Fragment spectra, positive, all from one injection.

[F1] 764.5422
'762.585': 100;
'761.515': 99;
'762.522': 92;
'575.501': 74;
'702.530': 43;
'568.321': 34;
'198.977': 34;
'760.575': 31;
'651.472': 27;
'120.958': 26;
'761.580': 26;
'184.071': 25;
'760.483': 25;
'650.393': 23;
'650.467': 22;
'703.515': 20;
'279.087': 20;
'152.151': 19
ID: Tentative composition C40H79NO10P+. tR 11.5 min.

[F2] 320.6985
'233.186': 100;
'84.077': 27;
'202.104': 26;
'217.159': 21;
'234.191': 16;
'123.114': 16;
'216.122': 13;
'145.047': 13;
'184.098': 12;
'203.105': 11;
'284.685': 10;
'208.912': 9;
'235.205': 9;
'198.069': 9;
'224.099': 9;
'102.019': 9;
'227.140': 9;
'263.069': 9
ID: Small ions: 102.019 C3H4NO3+. tR 4.3 min.

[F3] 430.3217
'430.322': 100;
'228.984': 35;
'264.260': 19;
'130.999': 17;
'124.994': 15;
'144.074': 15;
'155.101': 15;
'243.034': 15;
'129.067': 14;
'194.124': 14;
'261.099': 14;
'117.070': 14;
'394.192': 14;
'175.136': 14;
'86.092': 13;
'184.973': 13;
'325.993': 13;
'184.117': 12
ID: Small ions: 117.070 C9H9+. tR 7.7 min.

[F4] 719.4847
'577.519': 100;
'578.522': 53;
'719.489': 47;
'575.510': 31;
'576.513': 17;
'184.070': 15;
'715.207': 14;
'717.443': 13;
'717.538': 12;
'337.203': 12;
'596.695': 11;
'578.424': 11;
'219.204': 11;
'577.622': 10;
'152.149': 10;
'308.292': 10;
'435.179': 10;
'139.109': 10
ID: Tentative composition C40H72KO8+. Another ion of the same compound would help confirm this. (p = 0.51). tR 12.8 min.
Peaks: 435.179: C21H32KO7+; 577.519: C37H69O4+ loss of C3H3KO4; 719.489: C40H72KO8+ (precursor)

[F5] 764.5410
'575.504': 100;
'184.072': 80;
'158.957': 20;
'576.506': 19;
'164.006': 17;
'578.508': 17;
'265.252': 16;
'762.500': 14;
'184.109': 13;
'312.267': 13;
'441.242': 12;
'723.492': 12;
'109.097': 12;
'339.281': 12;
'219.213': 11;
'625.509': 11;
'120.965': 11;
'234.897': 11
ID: Tentative composition C40H79NO10P+. (p = 0.83). tR 13.3 min.
Peaks: 184.072: C5H15NO4P+; 184.109: C6H19NO3P+; 265.252: C18H33O+; 312.267: C22H34N+; 575.504: C37H67O4+ loss of C3H12NO6P; 625.509: C34H74O7P+ loss of C6H5NO3

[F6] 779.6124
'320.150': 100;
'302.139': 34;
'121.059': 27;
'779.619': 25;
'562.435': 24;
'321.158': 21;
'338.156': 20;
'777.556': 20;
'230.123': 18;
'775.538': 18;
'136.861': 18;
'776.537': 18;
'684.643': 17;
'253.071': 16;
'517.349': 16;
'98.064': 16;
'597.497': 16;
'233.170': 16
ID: Tentative composition C45H83N2O8+. Another ion of the same compound would help confirm this. (p = 0.61). tR 11.5 min.
Peaks: 253.071: C12H13O6+; 302.139: C17H20NO4+; 320.150: C17H22NO5+; 321.158: C20H21N2O2+; 338.156: C17H24NO6+; 517.349: C26H49N2O8+; 779.619: C45H83N2O8+ (precursor)

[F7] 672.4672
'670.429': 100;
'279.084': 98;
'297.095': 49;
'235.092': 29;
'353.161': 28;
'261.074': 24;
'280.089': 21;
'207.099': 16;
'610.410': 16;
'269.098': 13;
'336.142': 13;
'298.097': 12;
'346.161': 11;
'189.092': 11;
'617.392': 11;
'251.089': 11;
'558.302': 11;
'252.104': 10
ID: Not annotated. tR 9.6 min.

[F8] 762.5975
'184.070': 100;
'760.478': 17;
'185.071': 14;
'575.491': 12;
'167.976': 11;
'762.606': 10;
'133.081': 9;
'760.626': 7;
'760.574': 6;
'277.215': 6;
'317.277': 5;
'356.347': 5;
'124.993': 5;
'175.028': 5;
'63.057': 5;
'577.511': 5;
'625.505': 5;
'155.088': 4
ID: Tentative composition C42H85NO8P+. This scan alone may not settle the call. tR 8.1 min.

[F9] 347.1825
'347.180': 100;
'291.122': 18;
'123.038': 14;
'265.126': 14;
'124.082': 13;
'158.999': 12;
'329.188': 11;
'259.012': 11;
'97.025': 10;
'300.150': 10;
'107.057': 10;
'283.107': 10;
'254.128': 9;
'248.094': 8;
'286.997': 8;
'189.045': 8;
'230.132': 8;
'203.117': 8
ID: Tentative composition C18H28NaO5+. Another ion of the same compound would help confirm this. tR 6.6 min.

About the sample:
Organism listed for the study: Homo sapiens
Mass spectrometer: maXis
Study design: Cultured microbial communities from cystic fibrosis sputum were grown in tubes and sectioned along an oxygen gradient. Tubes were treated with antibiotics (tobramycin) or left untreated, and sections were profiled by LC-MS.
Preparation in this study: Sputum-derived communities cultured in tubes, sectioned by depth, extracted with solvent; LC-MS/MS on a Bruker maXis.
Material: sputum culture section
Project: 3D WinCF Tubes
